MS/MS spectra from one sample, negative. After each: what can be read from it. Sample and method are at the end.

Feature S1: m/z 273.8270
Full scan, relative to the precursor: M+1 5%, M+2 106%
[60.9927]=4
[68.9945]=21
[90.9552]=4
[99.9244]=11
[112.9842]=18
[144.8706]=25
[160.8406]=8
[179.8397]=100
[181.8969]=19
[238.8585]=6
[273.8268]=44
Likely inorganic or metal-containing ion. (p = 0.80). tR 121 s. CE 40.

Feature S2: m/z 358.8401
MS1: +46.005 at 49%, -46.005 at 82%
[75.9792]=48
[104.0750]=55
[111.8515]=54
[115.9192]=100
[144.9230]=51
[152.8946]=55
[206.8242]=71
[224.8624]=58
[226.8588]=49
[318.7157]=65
Likely inorganic or metal-containing ion. (p = 0.65). tR 116 s. CE 40.

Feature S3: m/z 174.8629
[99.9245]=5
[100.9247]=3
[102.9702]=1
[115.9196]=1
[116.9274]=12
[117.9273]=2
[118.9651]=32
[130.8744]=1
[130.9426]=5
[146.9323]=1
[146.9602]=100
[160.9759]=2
Likely inorganic or metal-containing ion. (p = 0.80) The spectrum may be mixed. tR 118 s. CE 40.

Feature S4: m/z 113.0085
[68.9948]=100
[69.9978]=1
Likely multiply charged ion. Another ion of the same compound would help confirm this. (p = 0.90) The spectrum may be mixed. tR 113 s. CE 40.

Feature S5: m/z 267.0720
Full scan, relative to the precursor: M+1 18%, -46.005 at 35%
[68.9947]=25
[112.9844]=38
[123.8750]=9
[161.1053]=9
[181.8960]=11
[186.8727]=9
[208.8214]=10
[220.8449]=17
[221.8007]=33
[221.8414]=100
Likely inorganic or metal-containing ion. This scan alone may not settle the call. (p = 0.78). tR 111 s. CE 40.

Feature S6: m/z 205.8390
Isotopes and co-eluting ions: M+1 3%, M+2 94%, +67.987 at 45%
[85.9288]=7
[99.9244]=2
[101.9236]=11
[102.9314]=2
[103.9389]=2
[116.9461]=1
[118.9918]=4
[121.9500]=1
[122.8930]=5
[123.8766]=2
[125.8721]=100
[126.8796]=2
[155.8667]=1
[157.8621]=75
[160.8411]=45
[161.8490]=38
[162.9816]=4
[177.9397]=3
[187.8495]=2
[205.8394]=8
Likely inorganic or metal-containing ion. (p = 0.80). tR 111 s. CE 40.

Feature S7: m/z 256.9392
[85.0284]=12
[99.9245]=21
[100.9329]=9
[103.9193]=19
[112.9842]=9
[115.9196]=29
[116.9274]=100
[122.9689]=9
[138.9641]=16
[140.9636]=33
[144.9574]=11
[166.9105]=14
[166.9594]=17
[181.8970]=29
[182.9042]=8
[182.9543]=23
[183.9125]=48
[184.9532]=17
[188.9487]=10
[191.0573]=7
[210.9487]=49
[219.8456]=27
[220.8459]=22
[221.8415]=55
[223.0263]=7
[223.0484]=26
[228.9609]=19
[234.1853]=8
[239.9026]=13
Likely inorganic or metal-containing ion. (p = 0.80) The spectrum may be mixed. tR 120 s. CE 40.

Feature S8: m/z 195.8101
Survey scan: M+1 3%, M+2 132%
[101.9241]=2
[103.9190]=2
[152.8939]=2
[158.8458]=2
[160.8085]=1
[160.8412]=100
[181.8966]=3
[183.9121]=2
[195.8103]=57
Likely inorganic or metal-containing ion. (p = 0.80). tR 121 s. CE 40.

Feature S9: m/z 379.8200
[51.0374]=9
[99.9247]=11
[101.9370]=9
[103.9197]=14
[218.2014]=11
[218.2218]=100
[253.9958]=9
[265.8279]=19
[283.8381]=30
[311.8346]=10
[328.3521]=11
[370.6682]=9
Likely inorganic or metal-containing ion. This scan alone may not settle the call. (p = 0.78) The spectrum may be mixed. tR 115 s. CE 40.

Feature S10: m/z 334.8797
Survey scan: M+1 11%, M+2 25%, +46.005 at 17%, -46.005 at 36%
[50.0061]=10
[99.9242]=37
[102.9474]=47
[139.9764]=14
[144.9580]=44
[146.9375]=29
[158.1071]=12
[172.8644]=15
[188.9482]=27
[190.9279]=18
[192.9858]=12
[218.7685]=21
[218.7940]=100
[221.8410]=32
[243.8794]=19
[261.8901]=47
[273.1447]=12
Likely inorganic or metal-containing ion. (p = 0.65). tR 117 s. CE 40.

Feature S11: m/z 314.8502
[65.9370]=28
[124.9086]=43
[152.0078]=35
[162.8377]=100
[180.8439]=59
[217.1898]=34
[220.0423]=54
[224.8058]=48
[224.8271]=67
Likely inorganic or metal-containing ion. (p = 0.65) The spectrum may be mixed. tR 112 s. CE 40.

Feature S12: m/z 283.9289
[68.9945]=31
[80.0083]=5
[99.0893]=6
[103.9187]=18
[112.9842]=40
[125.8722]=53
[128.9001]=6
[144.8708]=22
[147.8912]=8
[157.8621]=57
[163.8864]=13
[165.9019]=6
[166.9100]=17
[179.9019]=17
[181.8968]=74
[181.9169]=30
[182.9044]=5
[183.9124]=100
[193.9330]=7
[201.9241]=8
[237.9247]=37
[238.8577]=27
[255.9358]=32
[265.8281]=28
Likely inorganic or metal-containing ion. (p = 0.80) The spectrum may be mixed. tR 118 s. CE 40.

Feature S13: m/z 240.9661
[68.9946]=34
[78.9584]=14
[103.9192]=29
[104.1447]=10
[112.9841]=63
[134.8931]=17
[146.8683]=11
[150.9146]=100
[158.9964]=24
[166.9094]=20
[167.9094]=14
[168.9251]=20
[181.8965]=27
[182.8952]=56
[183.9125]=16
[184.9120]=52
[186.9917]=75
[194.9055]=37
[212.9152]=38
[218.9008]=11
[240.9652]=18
Likely inorganic or metal-containing ion. (p = 0.80) The spectrum may be mixed. tR 121 s. CE 40.

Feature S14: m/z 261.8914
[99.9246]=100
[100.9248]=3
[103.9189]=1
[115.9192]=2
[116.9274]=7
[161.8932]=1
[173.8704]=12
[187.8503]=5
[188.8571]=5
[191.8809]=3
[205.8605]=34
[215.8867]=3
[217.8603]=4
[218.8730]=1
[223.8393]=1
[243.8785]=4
Likely inorganic or metal-containing ion. (p = 0.80) The spectrum may be mixed. tR 120 s. CE 40.

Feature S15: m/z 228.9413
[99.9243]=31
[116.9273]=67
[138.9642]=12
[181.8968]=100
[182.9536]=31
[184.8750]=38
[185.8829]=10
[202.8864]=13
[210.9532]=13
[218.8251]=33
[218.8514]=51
Likely inorganic or metal-containing ion. (p = 0.80) The spectrum may be mixed. tR 121 s. CE 40.

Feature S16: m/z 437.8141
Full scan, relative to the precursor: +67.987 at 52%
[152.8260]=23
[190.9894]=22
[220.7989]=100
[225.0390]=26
Likely inorganic or metal-containing ion. (p = 0.65). tR 111 s. CE 40.

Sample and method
Sample origin: Edwardsiella tarda
MS platform: Agilent 6470A
Run details: time: 5 h; medium: M9 minimal medium; treatment: exogenous L-arginine; material: Bacterial cells; strain: ATCC 15947; chromatography: Normal phase; Agilent ZORBAX Eclipse Plus C18 (100 x 2.1 mm, 3.5 µm)
Dataset: Impact of Exogenous Arginine Addition on the Bacterial Metabolome
Repository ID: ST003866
